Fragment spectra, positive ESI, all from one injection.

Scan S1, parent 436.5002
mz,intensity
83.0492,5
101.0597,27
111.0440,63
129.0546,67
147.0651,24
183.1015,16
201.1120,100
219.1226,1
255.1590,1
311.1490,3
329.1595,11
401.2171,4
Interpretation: By mass alone: 111.0440 C6H7O2+, 101.0597 C5H9O2+, 83.0492 C5H7O+. No formula scored well. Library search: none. Observed at 450 s.

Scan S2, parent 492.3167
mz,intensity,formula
81.0701,4,C6H9+
85.0650,60,C5H9O+
89.0598,5,C4H9O2+
95.0856,5,C7H11+
99.0442,5,C5H7O2+
101.0598,20,C5H9O2+
107.0856,15,C8H11+
109.0649,12,C7H9O+
111.0441,37,C6H7O2+
121.1012,23,C9H13+
123.0805,4,C8H11O+
125.0962,8,C8H13O+
129.0547,77,
131.0858,6,C10H11+
139.1120,9,C9H15O+
147.0653,100,
149.0963,16,C10H13O+
167.1068,75,C10H15O2+
185.1174,7,C10H17O3+
201.1122,14,C10H17O4+
219.1219,5,
291.1782,12,
Interpretation: Best ion formula, uncertain: C24H46NO9+. (p = 0.56). Observed at 454 s.

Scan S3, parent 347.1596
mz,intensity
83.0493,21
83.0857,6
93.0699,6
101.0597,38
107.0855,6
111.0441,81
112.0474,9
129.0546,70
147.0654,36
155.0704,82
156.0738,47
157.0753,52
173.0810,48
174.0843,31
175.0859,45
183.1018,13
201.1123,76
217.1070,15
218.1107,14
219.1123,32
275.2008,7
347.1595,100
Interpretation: By mass alone: 173.0810 C8H13O4+, 155.0704 C8H11O3+, 111.0441 C6H7O2+, 107.0855 C8H11+, 101.0597 C5H9O2+, 93.0699 C7H9+, 83.0857 C6H11+, 83.0493 C5H7O+. Formula candidates: C14H29NaO6P+, score 0.11. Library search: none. Observed at 461 s.

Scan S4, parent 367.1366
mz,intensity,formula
79.0544,25,C6H7+
81.0700,42,C6H9+
83.0856,22,C6H11+
91.0542,25,C7H7+
93.0699,55,C7H9+
95.0855,42,C7H11+
105.0699,33,C8H9+
107.0855,50,C8H11+
109.1012,26,C8H13+
119.0855,35,C9H11+
121.1011,36,C9H13+
131.0856,23,C10H11+
133.1012,30,C10H13+
145.1012,30,C11H13+
147.1168,34,C11H15+
159.1169,22,C12H15+
171.1166,28,C13H15+ loss of C3H9NaO8
207.1379,21,C13H19O2+ loss of C3H5NaO6
257.1899,21,
275.2007,100,
331.1856,29,
367.1363,76,C16H24NaO8+ precursor
Interpretation: Best ion formula, uncertain: C16H24NaO8+. This ion alone may not settle the call. (p = 0.68). Observed at 467 s.

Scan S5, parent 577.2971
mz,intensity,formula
83.0494,6,C5H7O+
89.0599,20,C4H9O2+
96.0445,13,C5H6NO+
100.0394,21,C4H6NO2+
101.0598,25,C5H9O2+
111.0442,49,C6H7O2+
114.0551,15,C5H8NO2+
118.0500,7,C4H8NO3+
129.0547,51,
133.0860,12,C6H13O3+
142.0500,100,C6H8NO3+
147.0653,27,
160.0606,10,C6H10NO4+
183.1017,20,C10H15O3+
201.1123,71,C10H17O4+
214.1075,13,C10H16NO4+
232.1183,8,C10H18NO5+
300.1439,8,C14H22NO6+
342.1555,17,C16H24NO7+
514.2638,6,C25H40NO10+ loss of CH5NO2
542.2595,23,C26H40NO11+ loss of H2O + NH3
560.2709,36,C26H42NO12+ loss of NH3
Interpretation: Best ion formula, uncertain: C26H45N2O12+. This ion alone may not settle the call. (p = 0.65). Observed at 480 s.

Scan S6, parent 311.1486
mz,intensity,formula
81.0701,2,
83.0493,11,C5H7O+
95.0855,2,
101.0597,16,C5H9O2+
105.0700,2,
107.0856,3,
109.1011,2,
111.0441,100,C6H7O2+
119.0856,2,
121.1012,2,
129.0546,49,
132.0444,2,
133.1012,2,
147.0653,13,
147.0804,5,
149.0961,5,C10H13O+ loss of C6H10O5
165.0909,2,
175.0754,10,C11H11O2+ loss of C5H12O4
183.1017,23,C10H15O3+ loss of C6H8O3
193.0859,4,
201.1121,13,C10H17O4+ loss of C6H6O2
221.0810,9,C12H13O4+ loss of C4H10O2
Interpretation: C16H23O6+; most likely C16H22O6 as [M+H]+. No structure assigned. A better scan would help confirm this. (p = 0.72). Observed at 485 s.
Possible structures for C16H22O6 [M+H]+ (probability): COC(=O)CCc1oc(CCCC(C)=O)c(C)c1C(=O)OC, p=0.11; other, p=0.89

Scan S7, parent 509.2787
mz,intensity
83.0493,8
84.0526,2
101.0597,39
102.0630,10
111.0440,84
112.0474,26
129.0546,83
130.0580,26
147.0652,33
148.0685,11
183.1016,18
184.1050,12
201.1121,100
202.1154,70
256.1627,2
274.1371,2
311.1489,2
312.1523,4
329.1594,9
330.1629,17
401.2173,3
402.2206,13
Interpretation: C23H42NO11+; most likely C23H38O11 as [M+NH4]+. No structure assigned. What was isolated is the M+1 isotope of that ion. (p = 0.87). Observed at 495 s.

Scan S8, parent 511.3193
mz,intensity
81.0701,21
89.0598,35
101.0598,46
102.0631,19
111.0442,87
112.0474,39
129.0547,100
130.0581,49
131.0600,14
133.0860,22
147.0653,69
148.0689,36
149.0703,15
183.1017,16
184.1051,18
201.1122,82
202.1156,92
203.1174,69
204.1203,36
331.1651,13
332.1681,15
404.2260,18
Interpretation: By mass alone: 133.0860 C6H13O3+, 111.0442 C6H7O2+, 101.0598 C5H9O2+, 89.0598 C4H9O2+, 81.0701 C6H9+. Commonly read as 133.0860 (polyethylene glycol unit), 89.0598 (polyethylene glycol unit), though other structures fit. No formula scored well. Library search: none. Observed at 495 s.

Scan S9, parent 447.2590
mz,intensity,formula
81.0701,4,
83.0493,9,C5H7O+
83.0857,52,C6H11+
85.0649,4,C5H9O+
87.0442,4,
89.0599,22,C4H9O2+
99.0442,100,C5H7O2+
101.0598,41,C5H9O2+
101.0962,4,
111.0442,70,C6H7O2+
119.0857,6,C9H11+
129.0547,86,
133.0861,14,C6H13O3+
136.1122,4,
147.0653,76,
175.0966,7,C8H15O4+
177.1125,3,
183.1018,15,C10H15O3+
201.1123,90,C10H17O4+
211.1327,8,C12H19O3+
229.1436,16,C12H21O4+
329.1595,5,C16H25O7+ loss of C6H14O2
Interpretation: C22H39O9+; most likely C22H38O9 as [M+H]+. No structure assigned. (p = 0.84). Observed at 510 s.

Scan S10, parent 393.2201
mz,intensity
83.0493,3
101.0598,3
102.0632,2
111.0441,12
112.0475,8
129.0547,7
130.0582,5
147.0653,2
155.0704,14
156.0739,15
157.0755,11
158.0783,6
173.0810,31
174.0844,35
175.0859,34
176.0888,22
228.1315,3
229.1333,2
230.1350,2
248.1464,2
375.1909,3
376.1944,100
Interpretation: Losses from the precursor: NH3 to 376.1944. By mass alone: 173.0810 C8H13O4+, 155.0704 C8H11O3+, 111.0441 C6H7O2+. No formula scored well. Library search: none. Observed at 530 s.

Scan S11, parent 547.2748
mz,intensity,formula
83.0492,5,C5H7O+
101.0597,27,C5H9O2+
111.0441,57,C6H7O2+
129.0546,61,
147.0652,36,
183.1016,25,C10H15O3+
201.1121,100,C10H17O4+
255.1591,4,
311.1489,3,
329.1596,8,C16H25O7+
383.2068,1,
401.2171,8,C20H33O8+ loss of C6H10O4
Interpretation: C26H43O12+; most likely C26H42O12 as [M+H]+. No structure assigned. (p = 0.86). Observed at 560 s.
Possible structures for C26H42O12 [M+H]+ (probability): O=C(O)CCCCC(=O)OCCCCOC(=O)CCCCC(=O)OCCCCOC(=O)CCCCC(=O)O (in silico), p=0.16; other, p=0.84

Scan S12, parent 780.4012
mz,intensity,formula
83.0493,13,C5H7O+
101.0598,21,C5H9O2+
111.0442,56,C6H7O2+
127.0753,3,
129.0547,45,
147.0653,25,
155.0705,61,C8H11O3+
173.0811,100,C8H13O4+
183.1016,17,C10H15O3+
199.0959,2,
201.1123,66,C10H17O4+
217.1075,49,C10H17O5+
227.1280,9,C12H19O4+
245.1380,5,C12H21O5+
255.1594,2,
329.1603,7,C16H25O7+
345.1550,18,C16H25O8+
373.1863,21,C18H29O8+
401.2168,9,C20H33O8+
545.2624,10,
573.2889,10,
745.3640,9,C36H57O16+ loss of H2O + NH3
Interpretation: C36H62NO17+; most likely C36H58O17 as [M+NH4]+. No structure assigned. (p = 0.81). Observed at 574 s.

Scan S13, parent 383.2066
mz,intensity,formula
83.0494,14,C5H7O+
91.0543,4,C7H7+
93.0702,2,
101.0598,31,C5H9O2+
107.0856,3,
109.1011,2,
111.0442,100,C6H7O2+
119.0857,18,C9H11+
129.0548,89,
137.0963,6,C9H13O+
147.0655,21,
147.0804,3,
153.0912,3,
155.1068,2,
165.0913,16,C10H13O2+
175.0756,1,
183.1019,92,C10H15O3+
201.1124,23,C10H17O4+ loss of C10H14O3
255.1595,66,C14H23O4+ loss of C6H8O3
293.1392,2,
365.3040,4,
383.2118,4,
Interpretation: Best ion formula, uncertain: C20H31O7+. (p = 0.84). Observed at 577 s.

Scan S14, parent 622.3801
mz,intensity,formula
83.0493,5,C5H7O+
101.0598,17,C5H9O2+
109.1013,10,C8H13+
111.0441,44,C6H7O2+
119.0856,4,
129.0547,48,
137.0962,5,C9H13O+
141.0911,5,C8H13O2+
147.0653,27,
155.1068,16,C9H15O2+
172.1333,8,C9H18NO2+
173.1174,13,C9H17O3+
183.1017,25,C10H15O3+
187.1330,3,
201.1122,100,C10H17O4+
215.1278,5,C11H19O4+
227.1644,7,C13H23O3+
255.1590,6,C14H23O4+
311.1494,3,
329.1598,14,C16H25O7+
401.2173,28,C20H33O8+
555.3164,5,C29H47O10+ loss of CH9NO2
Interpretation: Best ion formula, uncertain: C30H56NO12+. (p = 0.81). Observed at 591 s.

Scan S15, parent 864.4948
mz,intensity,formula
83.0493,5,C5H7O+
93.0700,2,
95.0856,2,
101.0598,19,C5H9O2+
111.0441,42,C6H7O2+
121.1012,3,
129.0547,47,
139.1119,4,C9H15O+
147.0653,30,
183.1017,26,C10H15O3+
201.1123,100,C10H17O4+
255.1591,8,C14H23O4+
273.1706,1,
311.1490,4,C16H23O6+
329.1598,14,C16H25O7+
347.1703,2,
383.2068,4,C20H31O7+
401.2175,27,C20H33O8+
511.2561,2,
529.2651,6,C26H41O11+
601.3239,4,C30H49O12+
864.4955,1,C42H74NO17+ precursor
Interpretation: Best ion formula, uncertain: C42H74NO17+. (p = 0.51). Observed at 597 s.

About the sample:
Source given for the study: environmental samples
MS platform: Q Exactive
Study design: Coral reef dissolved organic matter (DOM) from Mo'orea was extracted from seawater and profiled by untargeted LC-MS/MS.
Setting: coral reef, Mo'orea
Material: seawater DOM (PPL extract)
Method: Q Exactive LC-MS/MS, PPL extract
Title: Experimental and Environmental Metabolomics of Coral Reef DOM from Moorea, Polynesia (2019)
